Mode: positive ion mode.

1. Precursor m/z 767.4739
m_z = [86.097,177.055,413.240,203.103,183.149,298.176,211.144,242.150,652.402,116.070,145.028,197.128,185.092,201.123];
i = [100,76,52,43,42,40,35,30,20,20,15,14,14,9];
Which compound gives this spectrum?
By mass alone: 116.070 C5H10NO2+, 86.097 C5H12N+. Often a marker: 86.097 (leucine or isoleucine immonium); isomers are possible. It comes off at 180 s.

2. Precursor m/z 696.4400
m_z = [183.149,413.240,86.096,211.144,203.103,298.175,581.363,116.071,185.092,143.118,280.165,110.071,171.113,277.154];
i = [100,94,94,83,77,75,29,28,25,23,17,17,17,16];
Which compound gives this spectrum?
By mass alone: 116.071 C5H10NO2+, 86.096 C5H12N+. Often a marker: 86.096 (leucine or isoleucine immonium); isomers are possible. It comes off at 181 s.

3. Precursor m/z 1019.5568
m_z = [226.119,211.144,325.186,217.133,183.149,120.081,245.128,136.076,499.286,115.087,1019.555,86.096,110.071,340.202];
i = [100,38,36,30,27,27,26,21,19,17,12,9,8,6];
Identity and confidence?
Ion formula probably C51H75N10O12+. It comes off at 181 s.
Annotated peaks: 86.096 C5H12N+; 110.071 C5H8N3+; 115.087 C5H11N2O+; 120.081 C8H10N+; 136.076 C8H10NO+; 183.149 C10H19N2O+; 211.144 C11H19N2O2+; 217.133 C13H17N2O+; 226.119 C10H16N3O3+; 245.128 C14H17N2O2+; 340.202 C20H26N3O2+; 1019.555 C51H75N10O12+ (precursor)

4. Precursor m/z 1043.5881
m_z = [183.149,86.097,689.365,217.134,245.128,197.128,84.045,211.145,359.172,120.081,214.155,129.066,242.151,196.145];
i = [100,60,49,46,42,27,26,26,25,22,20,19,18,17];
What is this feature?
By mass alone: 120.081 C8H10N+, 86.097 C5H12N+, 84.045 C4H6NO+. Often a marker: 120.081 (phenylalanine immonium), 86.097 (leucine or isoleucine immonium), 84.045 (glutamate or glutamine fragment); isomers are possible. It comes off at 187 s.

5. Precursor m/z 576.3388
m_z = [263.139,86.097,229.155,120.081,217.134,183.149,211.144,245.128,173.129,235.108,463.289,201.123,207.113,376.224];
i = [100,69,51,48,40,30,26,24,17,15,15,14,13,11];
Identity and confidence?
Ion C29H46N5O7+, likely [M+H]+ of C29H45N5O7; structure open. This scan alone may not settle the call. It comes off at 189 s.
Annotated peaks: 86.097 C5H12N+; 120.081 C8H10N+; 173.129 C8H17N2O2+; 183.149 C10H19N2O+; 201.123 C9H17N2O3+; 207.113 C11H15N2O2+; 211.144 C11H19N2O2+; 217.134 C13H17N2O+; 229.155 C11H21N2O3+; 235.108 C12H15N2O3+; 245.128 C14H17N2O2+; 263.139 C14H19N2O3+; 376.224 C20H30N3O4+; 463.289 C24H39N4O5+

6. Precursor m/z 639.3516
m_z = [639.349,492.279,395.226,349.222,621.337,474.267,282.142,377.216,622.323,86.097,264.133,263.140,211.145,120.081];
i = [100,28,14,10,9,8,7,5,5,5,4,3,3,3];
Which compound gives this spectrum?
Ion formula probably C31H48N6NaO7+. This ion alone may not settle the call. It comes off at 189 s.
Annotated peaks: 86.097 C5H12N+; 120.081 C8H10N+; 621.337 C31H46N6NaO6+; 622.323 C31H45N5NaO7+; 639.349 C31H48N6NaO7+ (precursor)

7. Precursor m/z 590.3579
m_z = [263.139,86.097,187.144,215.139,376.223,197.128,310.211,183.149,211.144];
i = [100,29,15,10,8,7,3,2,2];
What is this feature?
Ion C30H48N5O7+, likely [M+H]+ of C30H47N5O7; structure open. This scan alone may not settle the call. It comes off at 191 s.
Annotated peaks: 86.097 C5H12N+; 187.144 C9H19N2O2+; 197.128 C10H17N2O2+; 215.139 C10H19N2O3+; 263.139 C14H19N2O3+; 376.223 C20H30N3O4+

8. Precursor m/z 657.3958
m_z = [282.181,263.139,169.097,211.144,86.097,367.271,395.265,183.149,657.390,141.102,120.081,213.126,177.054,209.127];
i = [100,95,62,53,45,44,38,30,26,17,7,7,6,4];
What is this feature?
By mass alone: 120.081 C8H10N+, 86.097 C5H12N+. Often a marker: 86.097 (leucine or isoleucine immonium); isomers are possible. It comes off at 195 s.

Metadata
Organism: Zea mays, Bacillus subtilis
Mass spectrometer: Q-Exactive
Preparation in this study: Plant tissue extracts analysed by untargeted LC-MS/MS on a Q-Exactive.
Time: time point T2
Material: seed
Data set: Corn Time Laps II
Keywords: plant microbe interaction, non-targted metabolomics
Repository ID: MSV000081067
